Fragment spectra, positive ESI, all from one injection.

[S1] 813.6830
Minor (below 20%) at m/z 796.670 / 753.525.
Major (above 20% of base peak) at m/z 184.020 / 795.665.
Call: Ion formula probably C47H94N2O6P+. This scan alone may not settle the call. Retention time: 1437 s.

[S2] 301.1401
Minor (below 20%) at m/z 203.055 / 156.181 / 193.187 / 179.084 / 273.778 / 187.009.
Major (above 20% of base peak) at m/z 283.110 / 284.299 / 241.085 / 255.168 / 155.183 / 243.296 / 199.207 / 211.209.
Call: Composition C16H22NaO4+; not identified further. This ion alone may not settle the call. Retention time: 1442 s.

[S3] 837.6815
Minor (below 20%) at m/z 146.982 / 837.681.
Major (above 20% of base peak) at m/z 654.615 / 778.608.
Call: Likely the lipid SM 42:1;O2 (C47H95N2O6P, [M+Na]+). Estimated probability 0.83. Retention time: 1445 s.
Annotated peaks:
146.982 = C2H5NaO4P+
654.615 = C42H81NNaO2+
778.608 = C44H86NNaO6P+
837.681 = C47H95N2NaO6P+ (precursor)

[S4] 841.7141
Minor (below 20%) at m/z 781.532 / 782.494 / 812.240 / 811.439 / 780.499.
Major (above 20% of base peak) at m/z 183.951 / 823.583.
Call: Composition C49H98N2O6P+; not identified further. This scan alone may not settle the call. Some main peaks are unassigned, so the spectrum may be mixed. Retention time: 1450 s.

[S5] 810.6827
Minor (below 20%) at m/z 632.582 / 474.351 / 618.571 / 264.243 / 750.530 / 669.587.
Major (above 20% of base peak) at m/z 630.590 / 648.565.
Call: Composition C48H92NO8+; not identified further. This scan alone may not settle the call. Retention time: 1450 s.

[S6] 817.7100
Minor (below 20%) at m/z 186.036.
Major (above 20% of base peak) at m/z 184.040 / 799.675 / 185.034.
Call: Ion formula probably C47H98N2O6P+. This scan alone may not settle the call. Retention time: 1463 s.

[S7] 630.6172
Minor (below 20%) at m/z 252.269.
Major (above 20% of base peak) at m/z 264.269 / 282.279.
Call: Tentatively the lipid Cer 42:2;O2 (C42H81NO3, [M+H-H2O]+). Estimated probability 0.67. Retention time: 1464 s.
Annotated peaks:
252.269 = C17H34N+
264.269 = C18H34N+
282.279 = C18H36NO+

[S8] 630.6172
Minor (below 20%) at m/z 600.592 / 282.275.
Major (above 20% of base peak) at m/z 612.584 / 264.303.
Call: Likely the lipid Cer 42:2;O2 (C42H81NO3, [M+H-H2O]+). This scan alone may not settle the call. Estimated probability 0.80. Retention time: 1465 s.
Annotated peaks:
612.584 = C42H76O2+•

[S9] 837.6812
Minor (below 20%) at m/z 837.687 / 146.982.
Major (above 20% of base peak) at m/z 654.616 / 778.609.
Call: Likely the lipid SM 42:1;O2 (C47H95N2O6P, [M+Na]+). Estimated probability 0.83. Retention time: 1465 s.
Annotated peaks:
146.982 = C2H5NaO4P+
778.609 = C44H86NNaO6P+
837.687 = C47H95N2NaO6P+ (precursor)

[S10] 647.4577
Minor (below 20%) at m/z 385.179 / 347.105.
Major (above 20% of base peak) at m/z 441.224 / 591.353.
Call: Composition C42H64O3P+; not identified further. This scan alone may not settle the call. Retention time: 1469 s.

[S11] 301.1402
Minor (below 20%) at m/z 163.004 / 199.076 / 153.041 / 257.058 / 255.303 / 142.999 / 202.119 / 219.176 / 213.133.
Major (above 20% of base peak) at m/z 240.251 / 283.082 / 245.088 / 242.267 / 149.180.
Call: Composition C16H22NaO4+; not identified further. This ion alone may not settle the call. Retention time: 1470 s.

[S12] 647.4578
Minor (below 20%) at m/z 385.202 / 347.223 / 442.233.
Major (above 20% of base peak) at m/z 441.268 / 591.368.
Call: Ion formula probably C42H64O3P+. This scan alone may not settle the call. Some main peaks are unassigned, so the spectrum may be mixed. Retention time: 1478 s.

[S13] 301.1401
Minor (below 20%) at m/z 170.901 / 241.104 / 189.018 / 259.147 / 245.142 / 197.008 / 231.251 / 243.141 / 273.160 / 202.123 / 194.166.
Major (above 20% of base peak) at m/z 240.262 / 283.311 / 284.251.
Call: Ion formula probably C16H22NaO4+. Retention time: 1478 s.

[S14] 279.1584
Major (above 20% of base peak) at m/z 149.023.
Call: Likely formula C16H22O4 ([M+H]+, ion C16H23O4+). Likely class: Benzene and substituted derivatives. This scan alone may not settle the call. Estimated probability 0.72. Retention time: 1485 s.
Annotated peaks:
149.023 = C8H5O3+
Structure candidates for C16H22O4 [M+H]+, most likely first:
Dibutyl phthalate, CCCCOC(=O)c1ccccc1C(=O)OCCCC, p=0.25
Diisobutyl phthalate, CC(C)COC(=O)c1ccccc1C(=O)OCC(C)C, p=0.06
Octyl hydrogen phthalate, CCCCCCCCOC(=O)c1ccccc1C(=O)O, p=0.05
not listed, p=0.64

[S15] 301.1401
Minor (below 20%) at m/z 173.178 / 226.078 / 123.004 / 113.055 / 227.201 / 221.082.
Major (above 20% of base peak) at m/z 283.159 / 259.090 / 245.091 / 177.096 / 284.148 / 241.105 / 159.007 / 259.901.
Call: Composition C16H22NaO4+; not identified further. This ion alone may not settle the call. Retention time: 1488 s.

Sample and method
Species: Homo sapiens
Mass spectrometer: LTQ Velos ETD
Preparation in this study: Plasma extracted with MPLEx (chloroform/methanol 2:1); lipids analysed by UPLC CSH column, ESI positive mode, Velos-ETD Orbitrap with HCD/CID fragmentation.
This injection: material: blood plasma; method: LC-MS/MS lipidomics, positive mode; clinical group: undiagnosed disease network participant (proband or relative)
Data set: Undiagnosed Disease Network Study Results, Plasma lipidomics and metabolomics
